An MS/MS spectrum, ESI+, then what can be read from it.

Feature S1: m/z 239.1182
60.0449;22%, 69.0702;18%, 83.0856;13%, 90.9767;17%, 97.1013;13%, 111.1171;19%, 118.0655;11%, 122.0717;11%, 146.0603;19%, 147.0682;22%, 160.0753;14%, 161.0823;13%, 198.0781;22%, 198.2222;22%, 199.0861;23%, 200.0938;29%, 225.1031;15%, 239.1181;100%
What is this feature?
Ion formula probably C15H15N2O+. This spectrum alone may not be enough to confirm it. Elutes at 9.0 min.

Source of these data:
Acquired on: Q Exactive
Run details: run type: blank
Dataset: Nicotine Feeding Response Metabolomics
Tags: nicotine, untargetted metabolomics
